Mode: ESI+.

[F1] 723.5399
723.5392 100% C39H77N2NaO6P+ precursor
664.4660 17% C36H68NNaO6P+
540.4739 12%
678.5067 8%
679.3954 6%
679.5071 4%
184.0727 3%
413.2660 1%
721.2249 1%
391.2816 1%
Interpretation: C39H77N2NaO6P+; most likely C39H77N2O6P as [M+Na]+. No structure assigned. Observed at 5.4 min.

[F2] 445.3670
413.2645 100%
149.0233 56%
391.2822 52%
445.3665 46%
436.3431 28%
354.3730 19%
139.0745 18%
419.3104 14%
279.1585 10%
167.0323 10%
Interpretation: Composition C29H49O3+; not identified further. This scan alone may not settle the call. Much of the strong signal is not assigned to this ion. Observed at 5.0 min.

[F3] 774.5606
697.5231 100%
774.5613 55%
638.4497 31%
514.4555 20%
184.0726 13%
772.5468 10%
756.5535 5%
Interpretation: Best ion formula, uncertain: C42H81NO9P+. Observed at 5.2 min.

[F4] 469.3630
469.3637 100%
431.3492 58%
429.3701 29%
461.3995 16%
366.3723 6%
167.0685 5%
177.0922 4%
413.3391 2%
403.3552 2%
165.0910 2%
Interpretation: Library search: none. Formula candidates: C26H49N2O5+ 0.29. Observed at 5.5 min.

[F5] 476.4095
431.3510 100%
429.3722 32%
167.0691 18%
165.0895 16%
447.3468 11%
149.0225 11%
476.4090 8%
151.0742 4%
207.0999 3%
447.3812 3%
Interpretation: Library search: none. Formula candidates: C30H54NO3+ 0.79. The first would be C30H53NO3 as [M+H]+. If C30H54NO3+: peaks explained: 431.3510 C28H47O3+, 429.3722 C29H49O2+, 167.0691 C9H11O3+, 151.0742 C9H11O2+, 149.0225 C8H5O3+. Precursor loses C2H7N to 431.3510. Observed at 5.5 min.

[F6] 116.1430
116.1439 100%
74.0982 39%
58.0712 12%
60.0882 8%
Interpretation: Best ion formula, uncertain: C7H18N+. Observed at 5.2 min.

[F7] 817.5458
817.5469 100% C48H73N4O7+ precursor
219.1745 79% C15H23O+
564.3431 65% C33H46N3O5+
782.5159 28%
632.3317 26% C36H46N3O7+
688.3944 24% C40H54N3O7+
782.5629 23%
764.5552 20%
346.1762 16% C18H24N3O4+
217.1584 14% C15H21O+
Interpretation: C48H73N4O7+; most likely C48H69N3O7 as [M+NH4]+. No structure assigned. Observed at 5.3 min.
Structure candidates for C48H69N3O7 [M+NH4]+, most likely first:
CC(C)(C)c1cc(Cn2c(=O)n(Cc3cc(C(C)(C)C)c(O)c(C(C)(C)C)c3)c(=O)n(C(O)c3cc(C(C)(C)C)c(O)c(C(C)(C)C)c3)c2=O)cc(C(C)(C)C)c1O (in silico), p=12%
CC(C)(C)c1cc(Cn2c(=O)n(Cc3cc(C(C)(C)C)c(O)c(C(C)(C)C)c3)c(=O)n(Cc3cc(C(C)(C)C)c(O)c(C(C)(C)CO)c3)c2=O)cc(C(C)(C)C)c1O (in silico), p=4%
other, p=84%

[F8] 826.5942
808.5820 100% C46H83NO8P+
826.5906 69% C46H85NO9P+ precursor
184.0727 23% C5H15NO4P+
822.5552 16%
723.5372 14%
784.5807 14% C44H83NO8P+
766.5690 10% C44H81NO7P+
664.4633 4%
758.5594 4%
540.4745 3%
Interpretation: A weak lead: PC 38:4;O, C46H84NO9P, [M+H]+. This scan alone may not settle the call. Observed at 5.4 min.

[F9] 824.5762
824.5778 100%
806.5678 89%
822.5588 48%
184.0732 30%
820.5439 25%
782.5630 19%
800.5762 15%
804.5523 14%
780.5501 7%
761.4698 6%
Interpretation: Likely the lipid PC 38:5;O (C46H82NO9P, [M+H]+). Observed at 5.0 min.

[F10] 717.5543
675.5424 100% C37H76N2O6P+
679.3622 63%
184.0718 53% C9H12O4+•
717.5483 16% C39H78N2O7P+ precursor
428.3845 4%
446.3846 4%
675.4487 3%
675.4177 3%
679.4976 3%
279.0923 2%
Interpretation: Best ion formula, uncertain: C39H78N2O7P+. This scan alone may not settle the call. Observed at 5.1 min.

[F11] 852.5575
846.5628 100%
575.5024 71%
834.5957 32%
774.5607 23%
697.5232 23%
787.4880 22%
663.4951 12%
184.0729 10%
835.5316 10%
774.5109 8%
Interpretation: Best ion formula, uncertain: C43H83NO13P+. Observed at 5.2 min.

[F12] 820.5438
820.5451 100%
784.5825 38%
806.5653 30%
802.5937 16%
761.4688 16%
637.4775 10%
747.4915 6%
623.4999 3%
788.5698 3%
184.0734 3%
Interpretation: Best ion formula, uncertain: C44H80NNaO9P+. This scan alone may not settle the call. Observed at 5.2 min.

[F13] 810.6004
810.5948 100% C46H85NO8P+ precursor
792.5848 83% C46H83NO7P+
485.3585 51% C24H54O7P+
184.0723 35% C5H15NO4P+
461.3972 15% C30H53O3+
429.3709 6% C29H49O2+
Interpretation: C46H85NO8P+; most likely C46H84NO8P as [M+H]+. No structure assigned. Class: Glycerophospholipids. Observed at 5.2 min.

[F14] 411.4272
366.3736 100% C24H48NO+
349.3483 26%
331.3352 11%
205.1985 4%
139.1137 3%
411.4253 3% C26H55N2O+ precursor
310.2944 2%
170.1545 2%
163.1477 2%
254.2401 2%
Interpretation: Best ion formula, uncertain: C26H55N2O+. This scan alone may not settle the call. Observed at 5.4 min.
Structure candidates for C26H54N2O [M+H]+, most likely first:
N-[2-(dimethylamino)ethyl]docosanamide, CCCCCCCCCCCCCCCCCCCCCC(=O)NCCN(C)C, p=11%
other, p=89%

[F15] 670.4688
469.3638 100%
653.4409 46% C40H61O7+
119.0847 46% C9H11+
429.3698 33% C29H49O2+
489.4059 30% C35H53O+
431.3521 29% C28H47O3+
670.4641 22% C40H64NO7+ precursor
492.4397 12% C31H58NO3+
461.4008 9%
492.4122 6%
Interpretation: C40H64NO7+; most likely C40H60O7 as [M+NH4]+. No structure assigned. This scan alone may not settle the call. Observed at 5.5 min.
Structure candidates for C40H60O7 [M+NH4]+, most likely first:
CCCCCCCCCCCCCCCCCC(=O)OCC(O)C1OC(c2ccc(C)cc2)OC2COC(c3ccc(C)cc3)OC21, p=27%
other, p=73%

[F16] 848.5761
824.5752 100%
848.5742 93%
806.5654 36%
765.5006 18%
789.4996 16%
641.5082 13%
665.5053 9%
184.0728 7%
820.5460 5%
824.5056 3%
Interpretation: Best ion formula, uncertain: C46H84NNaO9P+. Observed at 5.3 min.

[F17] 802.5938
784.5852 100% C44H83NO8P+
802.5959 59% C44H85NO9P+ precursor
184.0735 21% C5H15NO4P+
458.4198 9% C27H56NO4+
Interpretation: A weak lead: PC 36:2;O, C44H84NO9P, [M+H]+. Observed at 5.2 min.

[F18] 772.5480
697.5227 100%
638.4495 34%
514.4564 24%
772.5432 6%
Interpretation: Best ion formula, uncertain: C42H79NO9P+. This scan alone may not settle the call. Observed at 5.2 min.

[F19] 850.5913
850.5900 100% C48H85NO9P+ precursor
754.5360 60% C42H77NO8P+
832.5837 30% C48H83NO8P+
704.5213 24%
184.0725 20% C5H15NO4P+
791.5142 11%
677.5563 6%
667.5231 6%
Interpretation: A weak lead: PC 40:6;O, C48H84NO9P, [M+H]+. Observed at 5.5 min.

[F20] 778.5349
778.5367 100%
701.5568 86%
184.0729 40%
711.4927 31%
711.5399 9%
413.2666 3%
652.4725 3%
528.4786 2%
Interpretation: Composition C44H77NO8P+; not identified further. Observed at 5.5 min.

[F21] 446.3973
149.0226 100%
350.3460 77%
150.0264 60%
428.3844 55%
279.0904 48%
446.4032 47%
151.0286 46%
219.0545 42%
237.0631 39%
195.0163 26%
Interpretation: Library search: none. Formula: undetermined. Observed at 5.1 min.

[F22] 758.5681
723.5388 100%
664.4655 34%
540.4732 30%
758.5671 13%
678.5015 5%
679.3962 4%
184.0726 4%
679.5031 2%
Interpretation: Best ion formula, uncertain: C42H81NO8P+. This scan alone may not settle the call. Observed at 5.4 min.

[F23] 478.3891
88.1129 100% C5H14N+
350.3418 28% C23H44NO+
428.3861 22%
478.3911 17% C29H52NO4+ precursor
149.0229 13% C8H5O3+
150.0282 12%
219.0543 11%
279.0922 11%
446.4011 8%
393.2926 8%
Interpretation: Best ion formula, uncertain: C29H52NO4+. May be an in-source fragment. Observed at 5.1 min.

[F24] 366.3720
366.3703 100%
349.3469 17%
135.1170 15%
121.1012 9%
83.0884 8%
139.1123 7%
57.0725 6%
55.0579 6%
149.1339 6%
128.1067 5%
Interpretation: Likely the lipid FA 24:1 amide (C24H47NO, [M+H]+). Observed at 5.4 min.

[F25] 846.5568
806.5685 100%
824.5767 77%
846.5640 37% C46H82NNaO9P+ precursor
184.0732 28%
822.5568 27%
820.5452 12%
782.5642 8%
804.5481 6% C44H80NNaO8P+
800.5707 6%
787.4882 4% C43H73NaO9P+
Interpretation: A weak lead: PC 38:5;O, C46H82NO9P, [M+Na]+. This scan alone may not settle the call. Observed at 5.0 min.

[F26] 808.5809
458.4198 100% C27H56NO4+
808.5824 63% C46H83NO8P+ precursor
790.5725 34% C46H81NO7P+
184.0728 20% C5H15NO4P+
325.3104 13% C21H41O2+
174.1488 5% C9H20NO2+
Interpretation: Likely the lipid PC 38:5 (C46H82NO8P, [M+H]+). Observed at 5.1 min.

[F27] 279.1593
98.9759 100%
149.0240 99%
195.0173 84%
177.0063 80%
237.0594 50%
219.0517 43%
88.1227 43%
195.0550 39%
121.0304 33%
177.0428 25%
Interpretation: Composition C16H23O4+; not identified further. Much of the strong signal is not assigned to this ion. Observed at 5.1 min.

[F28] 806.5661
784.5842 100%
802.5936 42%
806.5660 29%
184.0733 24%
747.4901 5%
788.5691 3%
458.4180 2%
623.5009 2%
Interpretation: Best ion formula, uncertain: C46H81NO8P+. Much of the strong signal is not assigned to this ion. Observed at 5.2 min.

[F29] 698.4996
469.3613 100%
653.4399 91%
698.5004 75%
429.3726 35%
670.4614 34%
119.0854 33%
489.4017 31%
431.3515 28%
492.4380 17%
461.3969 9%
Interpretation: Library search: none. Formula: undetermined. Precursor loses C2H7N to 653.4399. Fragments with one fitting formula: 119.0854 C9H11+. Observed at 5.5 min.

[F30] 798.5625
780.5516 100% C44H79NO8P+
798.5624 100% C44H81NO9P+ precursor
184.0735 27% C5H15NO4P+
784.5818 9%
766.5725 9%
391.2841 3%
Interpretation: C44H81NO9P+; most likely C44H80NO9P as [M+H]+. No structure assigned. Class: Glycerophospholipids. Observed at 5.0 min.

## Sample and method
Organism or sample type: Homo sapiens
Study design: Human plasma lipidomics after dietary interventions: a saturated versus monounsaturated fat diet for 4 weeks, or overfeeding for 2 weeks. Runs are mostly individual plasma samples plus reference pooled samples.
Sample metadata: material: plasma
Study: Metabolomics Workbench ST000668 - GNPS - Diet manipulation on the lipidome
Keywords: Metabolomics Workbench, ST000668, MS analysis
